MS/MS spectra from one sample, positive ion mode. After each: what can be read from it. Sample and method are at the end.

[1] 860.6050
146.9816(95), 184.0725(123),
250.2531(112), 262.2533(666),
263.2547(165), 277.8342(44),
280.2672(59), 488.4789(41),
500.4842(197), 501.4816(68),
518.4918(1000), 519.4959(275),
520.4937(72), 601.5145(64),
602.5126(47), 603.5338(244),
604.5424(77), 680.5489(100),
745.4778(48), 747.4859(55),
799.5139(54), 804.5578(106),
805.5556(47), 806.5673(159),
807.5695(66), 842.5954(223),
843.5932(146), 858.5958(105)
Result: The ion is C46H86NO13+. Elutes at 9.0 min.

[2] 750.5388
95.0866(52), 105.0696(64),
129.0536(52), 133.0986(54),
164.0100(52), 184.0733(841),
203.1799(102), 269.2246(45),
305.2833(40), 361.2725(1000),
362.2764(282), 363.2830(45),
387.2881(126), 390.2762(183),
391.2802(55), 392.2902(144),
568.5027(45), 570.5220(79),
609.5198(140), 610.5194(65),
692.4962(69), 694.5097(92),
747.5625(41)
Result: The ion is C43H77NO7P+. Elutes at 8.9 min.

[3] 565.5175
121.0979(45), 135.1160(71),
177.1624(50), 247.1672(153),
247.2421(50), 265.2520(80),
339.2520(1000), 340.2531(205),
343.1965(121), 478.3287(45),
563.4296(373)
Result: The ion is C36H69O4+. This scan alone may not settle the call. Elutes at 8.5 min.

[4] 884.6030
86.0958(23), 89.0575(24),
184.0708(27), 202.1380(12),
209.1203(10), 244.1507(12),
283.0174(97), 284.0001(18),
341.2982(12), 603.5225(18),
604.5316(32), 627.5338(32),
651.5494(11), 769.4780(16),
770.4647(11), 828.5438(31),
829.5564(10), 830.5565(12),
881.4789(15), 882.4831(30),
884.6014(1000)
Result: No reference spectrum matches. No formula scored well. Mass differences fit C4H8 to 828.5438. Small ions: 86.0958 C5H12N+. Elutes at 9.5 min.

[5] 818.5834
86.0962(71) [C5H12N+], 146.9822(59),
184.0728(1000), 185.0762(157),
645.4872(43) [C36H70O7P+], 808.5775(51)
Result: Best ion formula, uncertain: C44H85NO10P+. This scan alone may not settle the call. Elutes at 9.2 min.

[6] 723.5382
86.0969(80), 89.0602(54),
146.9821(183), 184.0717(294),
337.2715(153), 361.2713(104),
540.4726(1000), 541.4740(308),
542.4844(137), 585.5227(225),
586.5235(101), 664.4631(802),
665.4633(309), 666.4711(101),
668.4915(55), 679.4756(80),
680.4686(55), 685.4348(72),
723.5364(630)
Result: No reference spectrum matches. Formula candidates: C39H77N2NaO6P+ 0.08. Small ions: 89.0602 C4H9O2+, 86.0969 C5H12N+. Elutes at 9.4 min.

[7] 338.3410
67.0553(175) [C5H7+], 69.0705(875) [C5H9+],
71.0863(281) [C5H11+], 79.0546(331) [C6H7+],
81.0702(521) [C6H9+], 83.0493(144) [C5H7O+],
83.0860(1000) [C6H11+], 84.0881(118),
85.1014(158) [C6H13+], 86.0605(304) [C4H8NO+],
86.0968(109) [C5H12N+], 91.0546(174) [C7H7+],
93.0702(596) [C7H9+], 95.0857(788) [C7H11+],
97.0648(521) [C6H9O+], 97.1016(727) [C7H13+],
100.0760(491) [C5H10NO+], 100.1122(97) [C6H14N+],
107.0861(560) [C8H11+], 109.1011(396) [C8H13+],
111.0803(434) [C7H11O+], 111.1174(193) [C8H15+],
114.0912(377) [C6H12NO+], 121.1014(512) [C9H13+],
123.1169(141) [C9H15+], 125.0962(264) [C8H13O+],
128.1066(185) [C7H14NO+], 135.1169(612) [C10H15+],
139.1114(150) [C9H15O+], 142.1231(107) [C8H16NO+],
149.1325(308) [C11H17+], 153.1280(92) [C10H17O+],
163.1477(112), 296.3306(159) [C20H42N+ (loss of C2H2O)],
321.3135(80), 338.3392(145)
Result: C22H44NO+; most likely C22H43NO as [M+H]+. No structure assigned. Likely class: Fatty Acyls. Elutes at 9.2 min.

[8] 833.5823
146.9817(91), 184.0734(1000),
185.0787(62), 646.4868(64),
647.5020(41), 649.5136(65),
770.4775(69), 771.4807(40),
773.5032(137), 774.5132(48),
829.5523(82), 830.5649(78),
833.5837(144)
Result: Likely the lipid PC 40:7 (C48H82NO8P, [M+H]+). What was isolated is the M+1 isotope of that ion. Elutes at 9.1 min.

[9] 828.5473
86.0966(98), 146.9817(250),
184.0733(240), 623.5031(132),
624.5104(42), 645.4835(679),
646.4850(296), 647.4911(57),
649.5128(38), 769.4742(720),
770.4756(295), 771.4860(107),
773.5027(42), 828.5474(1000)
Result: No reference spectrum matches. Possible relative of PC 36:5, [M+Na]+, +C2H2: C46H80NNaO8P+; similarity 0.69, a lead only. No formula scored well. Small ions: 86.0966 C5H12N+. Elutes at 9.2 min.

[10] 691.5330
89.0597(132), 103.0755(58) [C5H11O2+],
133.0836(67), 139.0754(67) [C8H11O2+],
177.1120(52), 184.0736(1000),
238.1172(68), 264.2693(54) [C18H34N+],
329.1032(66), 653.2853(118),
659.9236(46), 689.6915(49)
Result: A weak lead: SM 32:1;O3, C37H75N2O7P, [M+H]+. This scan alone may not settle the call. Elutes at 8.8 min.

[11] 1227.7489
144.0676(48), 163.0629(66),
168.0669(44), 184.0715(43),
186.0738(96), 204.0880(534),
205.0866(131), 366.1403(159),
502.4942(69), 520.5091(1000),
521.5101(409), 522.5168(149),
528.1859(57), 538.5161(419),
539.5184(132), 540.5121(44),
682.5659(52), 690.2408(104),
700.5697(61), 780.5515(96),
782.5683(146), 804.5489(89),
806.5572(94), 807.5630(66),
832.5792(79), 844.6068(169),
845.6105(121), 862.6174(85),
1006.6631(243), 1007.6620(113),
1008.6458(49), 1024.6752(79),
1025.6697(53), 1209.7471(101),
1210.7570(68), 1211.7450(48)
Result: The ion is C60H111N2O23+. Much of the strong signal is not assigned to this ion. Elutes at 8.9 min.

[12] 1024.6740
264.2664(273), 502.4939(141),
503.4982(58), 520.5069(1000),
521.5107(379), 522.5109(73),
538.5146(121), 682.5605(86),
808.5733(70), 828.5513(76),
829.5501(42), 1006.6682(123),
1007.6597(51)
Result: The ion is C52H98NO18+. Much of the strong signal is not assigned to this ion. Elutes at 9.2 min.

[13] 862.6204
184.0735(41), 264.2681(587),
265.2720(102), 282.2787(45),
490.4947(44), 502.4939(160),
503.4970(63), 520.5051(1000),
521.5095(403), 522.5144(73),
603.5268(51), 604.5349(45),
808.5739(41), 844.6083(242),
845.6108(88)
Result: The ion is C46H88NO13+. This scan alone may not settle the call. Elutes at 9.5 min.

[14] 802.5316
146.9820(122), 184.0737(1000),
619.4659(108), 623.4959(78),
743.4681(101) [C43H68O8P+ (loss of C3H9N)], 744.4723(42),
747.4907(76), 802.5330(183)
Result: Likely the lipid PC 38:8 (C46H76NO8P, [M+H]+). Elutes at 8.5 min.

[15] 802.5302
86.0985(48), 146.9819(252),
184.0736(1000), 185.0759(68),
601.5187(43), 621.4807(75),
623.4996(244), 624.4990(52),
743.4610(51), 745.4648(69),
747.4896(247) [C42H70NO8P+•], 748.4899(111) [C42H71NO8P+ (loss of C4H6)],
802.5317(53)
Result: Likely the lipid PC 38:8 (C46H76NO8P, [M+H]+). Elutes at 8.9 min.

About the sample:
Sample origin: Homo sapiens
Acquired on: maXis
Clinical group: inflammatory bowel disease
Material: blood serum
Title: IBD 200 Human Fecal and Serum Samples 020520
Tags: human, fecal, IBD
